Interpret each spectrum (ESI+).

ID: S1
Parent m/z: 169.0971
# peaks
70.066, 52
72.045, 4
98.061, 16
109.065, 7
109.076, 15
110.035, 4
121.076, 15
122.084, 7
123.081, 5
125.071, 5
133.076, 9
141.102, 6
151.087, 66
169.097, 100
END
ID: Tentatively Cyclo(-Ala-Pro), CC1N=C(O)C2CCCN2C1=O (C8H12N2O2, [M+H]+). Retention 6.5 min.
Chance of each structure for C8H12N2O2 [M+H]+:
- 53% Cyclo(-Ala-Pro), CC1N=C(O)C2CCCN2C1=O
- 3% N-ethenyl-N-[2-[ethenyl(formyl)amino]ethyl]formamide, C=CN(C=O)CCN(C=C)C=O
- 3% 3-[2-[[(Z)-3-oxoprop-1-enyl]amino]ethylamino]prop-2-enal, O=CC=CNCCNC=CC=O
- 41% none of these
Assigned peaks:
- 169.097 precursor
- 151.087 C8H11N2O+
- 141.102 C7H13N2O+
- 133.076 C8H9N2+
- 125.071 C6H9N2O+
- 122.084 C7H10N2+•
- 121.076 C7H9N2+
- 109.076 C6H9N2+
- 109.065 C7H9O+
- 98.061 C5H8NO+
- 72.045 C3H6NO+
- 70.066 C4H8N+

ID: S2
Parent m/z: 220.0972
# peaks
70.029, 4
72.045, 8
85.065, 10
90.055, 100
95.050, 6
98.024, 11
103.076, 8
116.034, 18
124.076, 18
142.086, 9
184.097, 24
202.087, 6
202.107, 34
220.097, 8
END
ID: Ion formula probably C12H14NO3+. Retention 6.6 min.
Assigned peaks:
- 220.097 precursor
- 202.087 C12H12NO2+
- 124.076 C7H10NO+
- 116.034 C4H6NO3+
- 98.024 C4H4NO2+
- 95.050 C6H7O+
- 90.055 C3H8NO2+
- 85.065 C5H9O+
- 72.045 C3H6NO+

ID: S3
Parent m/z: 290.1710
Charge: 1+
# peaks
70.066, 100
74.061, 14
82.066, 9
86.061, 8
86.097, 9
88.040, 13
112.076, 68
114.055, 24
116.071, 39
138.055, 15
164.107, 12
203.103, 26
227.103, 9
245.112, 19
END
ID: Ion formula probably C12H24N3O5+. Retention 6.6 min.
Assigned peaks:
- 227.103 C10H15N2O4+
- 203.103 C8H15N2O4+
- 164.107 C10H14NO+
- 138.055 C7H8NO2+
- 116.071 C5H10NO2+
- 114.055 C5H8NO2+
- 112.076 C6H10NO+
- 88.040 C3H6NO2+
- 86.097 C5H12N+
- 86.061 C4H8NO+
- 82.066 C5H8N+
- 74.061 C3H8NO+
- 70.066 C4H8N+

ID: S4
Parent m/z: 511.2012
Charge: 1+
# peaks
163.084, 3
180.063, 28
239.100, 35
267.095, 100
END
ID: Ion formula probably C20H32N4NaO10+. Retention 6.6 min.
Assigned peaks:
- 267.095 C10H16N2NaO5+
- 239.100 C9H16N2NaO4+
- 180.063 C7H11NNaO3+

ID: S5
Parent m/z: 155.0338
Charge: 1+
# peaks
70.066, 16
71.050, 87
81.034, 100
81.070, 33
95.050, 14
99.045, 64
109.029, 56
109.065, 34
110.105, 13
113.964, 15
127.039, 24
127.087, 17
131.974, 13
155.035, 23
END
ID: Mass differences fit CO to 127.039, CH2O2 to 109.029, C2H2O3 to 81.034. By mass alone: 127.039 C6H7O3+, 109.029 C6H5O2+, 99.045 C5H7O2+, 95.050 C6H7O+, 81.034 C5H5O+. No confident formula. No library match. Retention 6.6 min.

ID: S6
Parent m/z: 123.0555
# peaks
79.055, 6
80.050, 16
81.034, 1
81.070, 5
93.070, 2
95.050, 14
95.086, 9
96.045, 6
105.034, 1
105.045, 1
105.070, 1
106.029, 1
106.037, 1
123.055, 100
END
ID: Tentatively Nicotinamide, NC(=O)c1cccnc1 or a related isomer (C6H6N2O, [M+H]+). Retention 6.7 min.

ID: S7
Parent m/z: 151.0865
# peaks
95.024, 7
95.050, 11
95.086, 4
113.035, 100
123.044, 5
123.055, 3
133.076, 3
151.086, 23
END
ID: The ion is C8H11N2O+. Much of the strong signal is not assigned to this ion. Retention 6.7 min.

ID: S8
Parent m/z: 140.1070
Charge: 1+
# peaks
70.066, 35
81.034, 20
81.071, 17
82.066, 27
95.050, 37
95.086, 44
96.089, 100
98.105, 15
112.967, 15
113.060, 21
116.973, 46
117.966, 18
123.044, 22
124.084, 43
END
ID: Ion C8H14NO+, likely [M+H]+ of C8H13NO; structure open. Much of the strong signal is not assigned to this ion. Retention 6.7 min.

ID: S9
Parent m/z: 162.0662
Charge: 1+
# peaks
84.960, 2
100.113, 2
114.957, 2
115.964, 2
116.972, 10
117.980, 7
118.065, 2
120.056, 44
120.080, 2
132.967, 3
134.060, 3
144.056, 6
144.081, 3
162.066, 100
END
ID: Ion C8H8N3O+, likely [M+H]+ of C8H7N3O; structure open. Retention 6.7 min.
Assigned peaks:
- 162.066 precursor
- 144.056 C8H6N3+
- 120.056 C6H6N3+

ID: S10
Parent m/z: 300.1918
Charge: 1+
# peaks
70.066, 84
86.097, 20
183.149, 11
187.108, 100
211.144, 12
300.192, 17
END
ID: Ion C14H26N3O4+, likely [M+H]+ of C14H25N3O4; structure open. Likely class: Carboxylic acids and derivatives. Retention 6.7 min.
Chance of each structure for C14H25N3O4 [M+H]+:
- 16% Ile-Pro-Ala, CCC(C)C(N)C(=O)N1CCCC1C(=O)NC(C)C(=O)O
- 11% Leu-Pro-Ala, CC(C)CC(N)C(=O)N1CCCC1C(=O)NC(C)C(=O)O
- 73% none of these
Assigned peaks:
- 300.192 precursor
- 211.144 C11H19N2O2+
- 187.108 C8H15N2O3+
- 183.149 C10H19N2O+
- 86.097 C5H12N+
- 70.066 C4H8N+

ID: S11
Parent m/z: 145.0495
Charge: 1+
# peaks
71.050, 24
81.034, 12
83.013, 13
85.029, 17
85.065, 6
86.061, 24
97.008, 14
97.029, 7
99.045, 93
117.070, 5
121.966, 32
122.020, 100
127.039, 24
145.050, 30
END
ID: The ion is C6H9O4+. Retention 6.7 min.
Assigned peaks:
- 145.050 precursor
- 127.039 C6H7O3+
- 99.045 C5H7O2+
- 97.029 C5H5O2+
- 85.029 C4H5O2+
- 83.013 C4H3O2+
- 81.034 C5H5O+
- 71.050 C4H7O+

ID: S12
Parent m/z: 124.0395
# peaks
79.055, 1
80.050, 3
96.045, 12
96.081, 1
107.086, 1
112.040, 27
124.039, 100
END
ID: Ion C6H6NO2+, likely [M+H]+ of C6H5NO2; structure open. Retention 6.8 min.
Assigned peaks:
- 124.039 precursor
- 96.045 C5H6NO+
- 80.050 C5H6N+

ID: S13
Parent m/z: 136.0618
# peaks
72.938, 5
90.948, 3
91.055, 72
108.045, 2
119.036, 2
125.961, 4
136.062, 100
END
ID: The ion is C5H6N5+. Retention 6.8 min.

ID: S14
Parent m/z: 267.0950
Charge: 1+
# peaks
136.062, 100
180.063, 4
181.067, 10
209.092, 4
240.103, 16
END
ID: Ion C10H16N2NaO5+, likely [M+Na]+ of C10H16N2O5; structure open. Likely class: Carboxylic acids and derivatives. Another ion of the same compound would help confirm this. Retention 6.8 min.
Assigned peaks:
- 180.063 C7H11NNaO3+

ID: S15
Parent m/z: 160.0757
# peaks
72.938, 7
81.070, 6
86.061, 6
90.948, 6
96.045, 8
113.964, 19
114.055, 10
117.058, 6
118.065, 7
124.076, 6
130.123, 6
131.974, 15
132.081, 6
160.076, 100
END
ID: Ion C10H10NO+, likely [M+H]+ of C10H9NO; structure open. Retention 6.8 min.

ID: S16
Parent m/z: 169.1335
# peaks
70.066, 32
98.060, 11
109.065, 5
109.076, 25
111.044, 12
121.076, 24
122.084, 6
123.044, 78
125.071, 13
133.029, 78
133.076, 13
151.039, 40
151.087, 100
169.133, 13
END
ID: Ion formula probably C9H17N2O+. This scan alone may not settle the call. Much of the strong signal is not assigned to this ion. Retention 6.8 min.

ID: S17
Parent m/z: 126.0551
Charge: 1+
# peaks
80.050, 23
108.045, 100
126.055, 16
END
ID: Ion C6H8NO2+, likely [M+H]+ of C6H7NO2; structure open. Retention 6.9 min.
Assigned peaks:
- 126.055 precursor
- 108.045 C6H6NO+
- 80.050 C5H6N+

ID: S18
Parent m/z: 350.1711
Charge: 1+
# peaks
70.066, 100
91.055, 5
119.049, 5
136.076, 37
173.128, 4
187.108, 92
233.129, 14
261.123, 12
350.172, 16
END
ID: Tentatively Tyr-Pro-Ala, CC(NC(=O)C1CCCN1C(=O)C(N)Cc1ccc(O)cc1)C(=O)O or a related isomer (C17H23N3O5, [M+H]+). Retention 6.9 min.
Chance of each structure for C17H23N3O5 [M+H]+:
- 64% Tyr-Pro-Ala, CC(NC(=O)C1CCCN1C(=O)C(N)Cc1ccc(O)cc1)C(=O)O
- 36% none of these
Assigned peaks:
- 350.172 precursor
- 261.123 C14H17N2O3+
- 233.129 C13H17N2O2+
- 187.108 C8H15N2O3+
- 136.076 C8H10NO+
- 119.049 C8H7O+
- 91.055 C7H7+
- 70.066 C4H8N+

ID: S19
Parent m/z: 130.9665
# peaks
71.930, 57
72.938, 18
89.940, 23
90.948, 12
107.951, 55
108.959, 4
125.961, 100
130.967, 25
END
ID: Likely inorganic or metal-containing ion. Retention 6.9 min.

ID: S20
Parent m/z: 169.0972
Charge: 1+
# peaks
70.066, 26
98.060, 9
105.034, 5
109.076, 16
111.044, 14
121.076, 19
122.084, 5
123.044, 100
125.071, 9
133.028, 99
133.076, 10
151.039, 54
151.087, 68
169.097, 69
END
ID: Ion C8H13N2O2+, likely [M+H]+ of C8H12N2O2; structure open. Retention 6.9 min.
Assigned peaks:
- 169.097 precursor
- 151.087 C8H11N2O+
- 133.076 C8H9N2+
- 125.071 C6H9N2O+
- 123.044 C7H7O2+
- 121.076 C7H9N2+
- 111.044 C6H7O2+
- 109.076 C6H9N2+
- 105.034 C7H5O+
- 98.060 C5H8NO+
- 70.066 C4H8N+

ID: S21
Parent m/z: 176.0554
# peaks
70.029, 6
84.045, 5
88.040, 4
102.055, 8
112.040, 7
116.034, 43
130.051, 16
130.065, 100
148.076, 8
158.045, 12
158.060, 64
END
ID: Ion C6H10NO5+, likely [M+H]+ of C6H9NO5; structure open. Much of the strong signal is not assigned to this ion. Retention 7.0 min.

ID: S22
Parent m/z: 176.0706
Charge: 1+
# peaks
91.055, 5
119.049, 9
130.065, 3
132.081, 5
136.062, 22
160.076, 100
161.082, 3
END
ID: The ion is C10H10NO2+. Retention 7.0 min.

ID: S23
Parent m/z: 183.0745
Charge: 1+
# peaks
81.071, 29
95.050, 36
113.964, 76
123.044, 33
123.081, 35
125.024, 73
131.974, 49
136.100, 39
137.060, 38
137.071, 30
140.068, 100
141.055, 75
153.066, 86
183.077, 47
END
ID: Ion C8H11N2O3+, likely [M+H]+ of C8H10N2O3; structure open. Retention 7.0 min.
Assigned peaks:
- 183.077 precursor
- 153.066 C7H9N2O2+
- 141.055 C7H9O3+
- 137.071 C7H9N2O+
- 125.024 C6H5O3+
- 123.044 C7H7O2+
- 95.050 C6H7O+
- 81.071 C6H9+

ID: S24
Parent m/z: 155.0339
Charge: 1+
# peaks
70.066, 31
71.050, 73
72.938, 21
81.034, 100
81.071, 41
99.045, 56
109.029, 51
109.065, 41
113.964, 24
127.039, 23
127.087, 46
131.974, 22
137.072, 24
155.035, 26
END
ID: Mass differences fit CO to 127.039, CH2O2 to 109.029, C2H2O3 to 81.034. By mass alone: 127.039 C6H7O3+, 109.029 C6H5O2+, 99.045 C5H7O2+. No confident formula. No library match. Retention 7.0 min.

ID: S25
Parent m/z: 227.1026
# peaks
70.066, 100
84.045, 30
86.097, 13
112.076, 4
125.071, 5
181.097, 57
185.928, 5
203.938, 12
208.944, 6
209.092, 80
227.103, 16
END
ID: Tentatively Cyclo(Pro-Glu), O=C(O)CCC1NC(=O)C2CCCN2C1=O or a related isomer (C10H14N2O4, [M+H]+). Likely class: Carboxylic acids and derivatives. Retention 7.1 min.
Chance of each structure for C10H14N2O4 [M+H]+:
- 62% Cyclo(Pro-Glu), O=C(O)CCC1NC(=O)C2CCCN2C1=O
- 4% CC(C(=O)O)N1CC(=O)N2CCCC2C1=O
- 34% none of these
Assigned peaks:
- 227.103 precursor
- 209.092 C10H13N2O3+
- 181.097 C9H13N2O2+
- 125.071 C6H9N2O+
- 86.097 C5H12N+
- 84.045 C4H6NO+
- 70.066 C4H8N+

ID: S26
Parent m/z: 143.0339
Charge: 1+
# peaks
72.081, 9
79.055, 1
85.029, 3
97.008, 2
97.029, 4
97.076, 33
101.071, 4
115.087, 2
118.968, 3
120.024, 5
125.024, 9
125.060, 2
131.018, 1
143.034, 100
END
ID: Ion C6H7O4+, likely [M+H]+ of C6H6O4; structure open. Retention 7.1 min.

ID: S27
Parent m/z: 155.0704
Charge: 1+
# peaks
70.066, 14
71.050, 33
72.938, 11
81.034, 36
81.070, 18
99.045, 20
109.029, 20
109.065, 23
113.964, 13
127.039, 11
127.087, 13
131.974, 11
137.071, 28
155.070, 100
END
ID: Mass differences fit C2H4 to 127.039, CH2O2 to 109.065, C2H6O to 109.029, C2H2O3 to 81.070. By mass alone: 127.039 C6H7O3+, 109.065 C7H9O+, 109.029 C6H5O2+, 99.045 C5H7O2+, 81.070 C6H9+. No confident formula. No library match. Retention 7.2 min.

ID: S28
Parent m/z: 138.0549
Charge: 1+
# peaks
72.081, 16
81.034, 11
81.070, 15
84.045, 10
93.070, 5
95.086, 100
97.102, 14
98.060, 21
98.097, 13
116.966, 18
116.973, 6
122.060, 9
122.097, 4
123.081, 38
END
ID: Ion formula probably C7H8NO2+. Much of the strong signal is not assigned to this ion. Retention 7.2 min.

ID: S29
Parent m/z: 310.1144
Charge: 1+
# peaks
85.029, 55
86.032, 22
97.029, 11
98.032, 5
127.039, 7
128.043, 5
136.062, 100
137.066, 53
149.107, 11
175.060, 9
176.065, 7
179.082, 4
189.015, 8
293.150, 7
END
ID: Tentatively CC(=O)OC1C(CO)OC(n2cnc3c(N)ncnc32)C1O or a related isomer (C12H15N5O5, [M+H]+). Retention 7.2 min.
Chance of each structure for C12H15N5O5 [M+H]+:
- 17% CC(=O)OC1C(O)C(CO)OC1n1cnc2c(N)ncnc21
- 14% CC(=O)OC1C(CO)OC(n2cnc3c(N)ncnc32)C1O
- 69% none of these
Assigned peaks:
- 179.082 C9H11N2O2+
- 175.060 C7H11O5+
- 149.107 C9H13N2+
- 136.062 C5H6N5+
- 127.039 C6H7O3+
- 97.029 C5H5O2+
- 85.029 C4H5O2+

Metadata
Acquired on: Q Exactive
Run type: medium control
Medium: modified MYM agar
Extract: ethyl acetate
Title: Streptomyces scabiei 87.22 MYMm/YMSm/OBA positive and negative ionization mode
Keywords: plant pathogen Streptomyces scabiei
